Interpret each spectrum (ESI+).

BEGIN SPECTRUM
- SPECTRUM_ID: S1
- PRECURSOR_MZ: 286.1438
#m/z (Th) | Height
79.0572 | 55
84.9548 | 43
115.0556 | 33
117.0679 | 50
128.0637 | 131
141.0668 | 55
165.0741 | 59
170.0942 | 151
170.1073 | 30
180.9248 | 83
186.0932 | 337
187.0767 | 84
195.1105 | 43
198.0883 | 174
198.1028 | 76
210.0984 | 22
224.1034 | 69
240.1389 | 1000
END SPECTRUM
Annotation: Tentatively Piperine, O=C(C=CC=Cc1ccc2c(c1)OCO2)N1CCCCC1 (C17H19NO3, [M+H]+). Class: Benzodioxoles. A better scan would help confirm this. Eluted at 25.4 min.
Annotated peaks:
  240.1389 C16H18NO+
  187.0767 C12H11O2+
  186.0932 C12H12NO+
Possible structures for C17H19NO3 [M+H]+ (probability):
  Piperine, O=C(C=CC=Cc1ccc2c(c1)OCO2)N1CCCCC1 (55%)
  CC1CCCN1C(=O)C=CC=Cc1ccc2c(c1)OCO2 (3%)
  5-(1,3-benzodioxol-5-yl)-N-cyclopentylpenta-2,4-dienamide, O=C(C=CC=Cc1ccc2c(c1)OCO2)NC1CCCC1 (3%)
  other (39%)

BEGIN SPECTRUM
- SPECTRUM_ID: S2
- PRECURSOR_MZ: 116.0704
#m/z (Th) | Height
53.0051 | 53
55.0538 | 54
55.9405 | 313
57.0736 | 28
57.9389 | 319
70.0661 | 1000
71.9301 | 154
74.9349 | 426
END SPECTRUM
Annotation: Tentatively Proline, O=C(O)C1CCCN1 or a related isomer (C5H9NO2, [M+H]+). Some main peaks are unassigned, so the spectrum may be mixed. Eluted at 25.4 min.

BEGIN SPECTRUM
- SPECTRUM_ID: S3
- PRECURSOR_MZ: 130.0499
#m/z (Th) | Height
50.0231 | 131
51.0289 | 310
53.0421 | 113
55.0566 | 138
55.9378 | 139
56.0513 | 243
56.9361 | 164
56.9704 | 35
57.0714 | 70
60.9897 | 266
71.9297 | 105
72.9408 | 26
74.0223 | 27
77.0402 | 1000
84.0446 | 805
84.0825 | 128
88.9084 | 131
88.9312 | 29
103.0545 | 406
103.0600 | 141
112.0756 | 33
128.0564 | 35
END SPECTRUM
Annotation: Ion formula C5H8NO3+; adduct and structure open. Eluted at 25.4 min.

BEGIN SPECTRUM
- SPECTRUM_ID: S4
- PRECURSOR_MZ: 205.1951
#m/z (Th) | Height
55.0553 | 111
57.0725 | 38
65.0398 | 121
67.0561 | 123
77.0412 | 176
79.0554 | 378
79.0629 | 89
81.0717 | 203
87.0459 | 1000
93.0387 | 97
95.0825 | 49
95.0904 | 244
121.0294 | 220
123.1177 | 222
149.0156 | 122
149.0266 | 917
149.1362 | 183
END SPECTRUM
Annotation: Ion formula C15H25+; adduct and structure open. Some main peaks are unassigned, so the spectrum may be mixed. Eluted at 25.4 min.

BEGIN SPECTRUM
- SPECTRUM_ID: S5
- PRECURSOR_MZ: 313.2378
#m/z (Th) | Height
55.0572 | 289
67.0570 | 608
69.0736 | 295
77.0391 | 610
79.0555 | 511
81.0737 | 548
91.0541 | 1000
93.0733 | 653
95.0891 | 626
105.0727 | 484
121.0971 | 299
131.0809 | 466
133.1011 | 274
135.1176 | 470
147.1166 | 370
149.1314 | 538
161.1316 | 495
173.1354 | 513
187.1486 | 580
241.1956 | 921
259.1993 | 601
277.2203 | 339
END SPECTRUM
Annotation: Ion formula C18H33O4+; adduct and structure open. Some main peaks are unassigned, so the spectrum may be mixed. Eluted at 25.4 min.

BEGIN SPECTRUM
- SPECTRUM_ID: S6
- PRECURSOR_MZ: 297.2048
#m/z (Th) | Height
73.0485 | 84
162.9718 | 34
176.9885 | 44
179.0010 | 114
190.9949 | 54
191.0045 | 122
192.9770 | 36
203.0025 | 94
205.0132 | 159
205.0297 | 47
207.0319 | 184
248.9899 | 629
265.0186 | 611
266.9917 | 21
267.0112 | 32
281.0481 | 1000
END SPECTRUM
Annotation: Likely siloxane background ion. Eluted at 25.4 min.

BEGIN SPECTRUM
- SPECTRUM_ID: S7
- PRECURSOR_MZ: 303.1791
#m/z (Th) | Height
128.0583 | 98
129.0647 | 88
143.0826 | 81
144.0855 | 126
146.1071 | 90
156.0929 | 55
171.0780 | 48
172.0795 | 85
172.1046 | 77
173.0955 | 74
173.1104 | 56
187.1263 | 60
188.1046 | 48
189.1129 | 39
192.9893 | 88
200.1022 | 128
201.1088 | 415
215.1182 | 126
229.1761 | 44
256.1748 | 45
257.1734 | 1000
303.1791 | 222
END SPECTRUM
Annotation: Tentative composition C18H24NO3+. What was isolated is the M+1 isotope of that ion. Eluted at 25.5 min.

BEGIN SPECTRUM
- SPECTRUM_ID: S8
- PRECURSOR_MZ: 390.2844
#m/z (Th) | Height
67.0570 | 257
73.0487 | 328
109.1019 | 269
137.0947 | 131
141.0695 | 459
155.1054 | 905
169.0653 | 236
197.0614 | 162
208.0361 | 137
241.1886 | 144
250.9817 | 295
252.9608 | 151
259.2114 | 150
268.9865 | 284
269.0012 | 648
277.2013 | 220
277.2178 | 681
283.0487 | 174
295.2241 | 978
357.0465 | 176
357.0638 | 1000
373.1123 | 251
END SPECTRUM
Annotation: Tentative composition C20H40NO6+. This spectrum alone may not be enough to confirm it. Eluted at 25.5 min.

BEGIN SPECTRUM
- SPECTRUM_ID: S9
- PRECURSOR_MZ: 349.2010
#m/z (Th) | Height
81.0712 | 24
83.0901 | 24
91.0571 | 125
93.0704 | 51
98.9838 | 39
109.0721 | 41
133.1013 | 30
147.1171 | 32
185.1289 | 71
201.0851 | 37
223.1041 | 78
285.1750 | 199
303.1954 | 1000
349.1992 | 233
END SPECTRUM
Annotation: Tentative composition C20H29O5+. Eluted at 25.6 min.
Annotated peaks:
  349.1992 C20H29O5+ precursor
  303.1954 C19H27O3+
  93.0704 C7H9+

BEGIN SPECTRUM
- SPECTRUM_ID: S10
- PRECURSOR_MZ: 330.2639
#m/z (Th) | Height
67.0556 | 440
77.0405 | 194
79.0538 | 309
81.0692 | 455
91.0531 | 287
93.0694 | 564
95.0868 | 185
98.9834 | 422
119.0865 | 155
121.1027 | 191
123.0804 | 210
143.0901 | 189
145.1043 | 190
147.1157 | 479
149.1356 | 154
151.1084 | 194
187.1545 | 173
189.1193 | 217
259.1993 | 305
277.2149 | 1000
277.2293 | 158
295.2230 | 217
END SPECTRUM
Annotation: Ion formula C18H36NO4+; adduct and structure open. Eluted at 25.6 min.

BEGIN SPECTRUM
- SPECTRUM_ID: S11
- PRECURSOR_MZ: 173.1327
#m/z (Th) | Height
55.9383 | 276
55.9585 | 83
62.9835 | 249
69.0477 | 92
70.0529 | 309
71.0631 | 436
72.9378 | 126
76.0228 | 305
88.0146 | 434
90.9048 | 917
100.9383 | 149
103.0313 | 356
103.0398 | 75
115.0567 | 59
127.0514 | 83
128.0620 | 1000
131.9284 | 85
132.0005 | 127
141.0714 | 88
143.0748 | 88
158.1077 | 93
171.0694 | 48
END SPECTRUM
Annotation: Tentative composition C13H17+. Possibly formed in the source. Some main peaks are unassigned, so the spectrum may be mixed. Eluted at 25.6 min.

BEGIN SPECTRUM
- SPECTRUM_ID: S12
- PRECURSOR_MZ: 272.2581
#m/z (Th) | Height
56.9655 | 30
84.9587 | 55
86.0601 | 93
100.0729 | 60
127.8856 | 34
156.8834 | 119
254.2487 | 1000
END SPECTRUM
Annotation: Ion C16H34NO2+, likely [M+H]+ of C16H33NO2; structure open. Eluted at 25.7 min.
Annotated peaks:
  254.2487 C16H32NO+
  86.0601 C4H8NO+
Possible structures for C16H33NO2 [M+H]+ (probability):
  CCCCCCCCCCCCN1CCOC(O)C1 (in silico) (11%)
  other (89%)

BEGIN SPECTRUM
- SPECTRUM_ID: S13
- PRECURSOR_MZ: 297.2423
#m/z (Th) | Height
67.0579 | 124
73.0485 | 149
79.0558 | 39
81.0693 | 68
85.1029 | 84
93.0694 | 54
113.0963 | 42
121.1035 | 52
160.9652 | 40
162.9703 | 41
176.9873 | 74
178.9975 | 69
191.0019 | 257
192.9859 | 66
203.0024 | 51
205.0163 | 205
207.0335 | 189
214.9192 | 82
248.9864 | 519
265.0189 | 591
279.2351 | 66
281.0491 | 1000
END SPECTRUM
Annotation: Likely siloxane background ion. A better scan would help confirm this. Eluted at 25.7 min.

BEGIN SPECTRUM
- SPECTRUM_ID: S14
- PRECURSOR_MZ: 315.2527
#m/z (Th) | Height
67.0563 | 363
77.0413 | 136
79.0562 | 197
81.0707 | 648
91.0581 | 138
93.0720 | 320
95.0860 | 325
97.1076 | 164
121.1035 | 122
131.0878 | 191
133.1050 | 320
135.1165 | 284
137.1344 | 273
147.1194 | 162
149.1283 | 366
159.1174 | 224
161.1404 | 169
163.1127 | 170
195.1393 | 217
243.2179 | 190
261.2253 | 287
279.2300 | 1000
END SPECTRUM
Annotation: Tentative composition C18H35O4+. A better scan would help confirm this. Some main peaks are unassigned, so the spectrum may be mixed. Eluted at 25.7 min.

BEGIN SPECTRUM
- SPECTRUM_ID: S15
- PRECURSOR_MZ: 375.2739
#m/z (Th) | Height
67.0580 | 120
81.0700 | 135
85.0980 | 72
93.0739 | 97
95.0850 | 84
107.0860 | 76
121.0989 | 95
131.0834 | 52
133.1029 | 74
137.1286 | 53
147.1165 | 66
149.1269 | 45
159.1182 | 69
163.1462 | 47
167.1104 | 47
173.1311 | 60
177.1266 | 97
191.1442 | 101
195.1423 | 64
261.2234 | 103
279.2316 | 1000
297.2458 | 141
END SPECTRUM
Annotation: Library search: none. Tentative formulas, best first: C20H39O6+ 0.54. The first would be C20H38O6 as [M+H]+. If C20H39O6+: fragments: 279.2316 C18H31O2+, 261.2234 C18H29O+, 191.1442 C13H19O+, 177.1266 C12H17O+, 159.1182 C12H15+, 147.1165 C11H15+, 107.0860 C8H11+, 95.0850 C7H11+, 81.0700 C6H9+. Eluted at 25.7 min.

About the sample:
Source given for the study: vinegar
Instrument: Agilent 5977B,  TripleTOF5600
Run details: material: commercial vinegar
Title: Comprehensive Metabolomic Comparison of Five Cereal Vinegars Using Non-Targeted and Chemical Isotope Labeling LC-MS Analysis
